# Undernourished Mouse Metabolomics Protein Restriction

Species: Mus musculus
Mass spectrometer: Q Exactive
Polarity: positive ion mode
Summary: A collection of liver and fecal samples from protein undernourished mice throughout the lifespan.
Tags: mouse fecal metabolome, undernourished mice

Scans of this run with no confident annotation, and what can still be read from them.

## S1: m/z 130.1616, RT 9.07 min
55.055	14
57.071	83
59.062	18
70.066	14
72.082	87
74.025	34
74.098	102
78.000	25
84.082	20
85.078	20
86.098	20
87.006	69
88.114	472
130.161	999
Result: Mass differences fit C3H6 to 88.114, C4H8 to 74.098. No confident formula. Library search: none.

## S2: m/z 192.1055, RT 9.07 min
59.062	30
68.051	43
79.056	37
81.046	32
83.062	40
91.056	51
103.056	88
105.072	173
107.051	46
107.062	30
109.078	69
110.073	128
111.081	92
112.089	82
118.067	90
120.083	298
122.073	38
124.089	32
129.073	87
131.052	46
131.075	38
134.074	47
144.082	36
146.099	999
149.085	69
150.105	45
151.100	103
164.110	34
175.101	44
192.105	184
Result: Mass differences fit CH2O2 to 146.099. Candidate ion formulas, none certain: C8H18NO2S+ 0.09. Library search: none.

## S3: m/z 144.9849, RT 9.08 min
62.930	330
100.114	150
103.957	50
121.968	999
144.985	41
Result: Likely inorganic or metal-containing ion. Confidence 0.80.

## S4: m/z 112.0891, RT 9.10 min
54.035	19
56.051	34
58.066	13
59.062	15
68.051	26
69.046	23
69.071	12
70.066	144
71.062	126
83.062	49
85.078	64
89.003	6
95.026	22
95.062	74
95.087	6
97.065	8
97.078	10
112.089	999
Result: Mass differences fit NH3 to 95.062, HCN to 85.078. Low-mass fragments fit 97.065 C6H9O+. No confident formula. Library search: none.

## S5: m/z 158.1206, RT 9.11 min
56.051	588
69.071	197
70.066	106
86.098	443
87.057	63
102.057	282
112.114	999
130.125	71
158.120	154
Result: Mass differences fit CH2O2 to 112.114, C4H8 to 102.057. No confident formula. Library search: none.

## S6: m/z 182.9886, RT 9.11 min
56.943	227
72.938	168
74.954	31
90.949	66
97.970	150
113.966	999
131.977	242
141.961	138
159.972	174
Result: Likely inorganic or metal-containing ion. Confidence 0.80.

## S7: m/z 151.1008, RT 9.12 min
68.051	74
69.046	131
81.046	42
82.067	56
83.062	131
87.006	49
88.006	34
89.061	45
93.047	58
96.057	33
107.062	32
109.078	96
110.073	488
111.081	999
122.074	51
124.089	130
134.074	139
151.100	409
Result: Mass differences fit NH3 to 134.074, HCN to 124.089. No confident formula. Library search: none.

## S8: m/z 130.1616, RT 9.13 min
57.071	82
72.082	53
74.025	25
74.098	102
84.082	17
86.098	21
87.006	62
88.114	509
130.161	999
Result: Mass differences fit C3H6 to 88.114, C4H8 to 74.098. No confident formula. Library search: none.

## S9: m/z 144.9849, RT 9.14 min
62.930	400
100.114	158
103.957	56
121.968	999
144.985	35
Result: Likely inorganic or metal-containing ion. Confidence 0.80.

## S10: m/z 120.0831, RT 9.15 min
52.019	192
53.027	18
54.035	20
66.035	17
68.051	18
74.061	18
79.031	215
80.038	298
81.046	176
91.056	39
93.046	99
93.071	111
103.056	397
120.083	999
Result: Mass differences fit NH3 to 103.056, HCN to 93.071, C5H8 to 52.019. No confident formula. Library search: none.

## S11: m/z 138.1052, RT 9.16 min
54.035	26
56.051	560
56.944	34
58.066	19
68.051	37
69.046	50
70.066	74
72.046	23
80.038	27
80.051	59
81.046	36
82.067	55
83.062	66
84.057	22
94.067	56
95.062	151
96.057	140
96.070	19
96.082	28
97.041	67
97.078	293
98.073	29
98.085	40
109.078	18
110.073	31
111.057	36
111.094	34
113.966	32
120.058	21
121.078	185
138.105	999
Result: Mass differences fit NH3 to 121.078, C3H6 to 96.057. No confident formula. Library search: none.

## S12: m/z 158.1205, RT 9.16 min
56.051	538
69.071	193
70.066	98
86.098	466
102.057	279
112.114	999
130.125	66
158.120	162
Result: Mass differences fit CH2O2 to 112.114, C4H8 to 102.057. No confident formula. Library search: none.

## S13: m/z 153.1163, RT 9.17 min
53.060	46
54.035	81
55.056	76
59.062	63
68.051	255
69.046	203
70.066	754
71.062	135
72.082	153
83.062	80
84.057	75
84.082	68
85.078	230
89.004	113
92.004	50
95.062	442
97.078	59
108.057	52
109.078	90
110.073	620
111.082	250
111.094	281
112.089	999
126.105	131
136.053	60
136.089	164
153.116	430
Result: Mass differences fit NH3 to 136.089, HCN to 126.105. No confident formula. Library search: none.

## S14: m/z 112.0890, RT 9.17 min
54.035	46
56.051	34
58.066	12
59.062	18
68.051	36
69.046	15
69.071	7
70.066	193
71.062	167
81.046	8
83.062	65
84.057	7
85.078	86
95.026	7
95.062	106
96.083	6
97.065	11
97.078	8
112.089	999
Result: Mass differences fit NH3 to 95.062, HCN to 85.078. Low-mass fragments fit 97.065 C6H9O+. No confident formula. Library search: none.

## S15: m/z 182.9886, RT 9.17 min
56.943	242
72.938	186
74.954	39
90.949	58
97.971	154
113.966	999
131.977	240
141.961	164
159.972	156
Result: Likely inorganic or metal-containing ion. Confidence 0.80.

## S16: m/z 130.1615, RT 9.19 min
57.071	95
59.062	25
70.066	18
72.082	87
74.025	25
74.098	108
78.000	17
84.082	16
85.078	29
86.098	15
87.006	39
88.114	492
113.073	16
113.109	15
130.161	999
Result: Mass differences fit C3H6 to 88.114, C4H8 to 74.098. No confident formula. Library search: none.
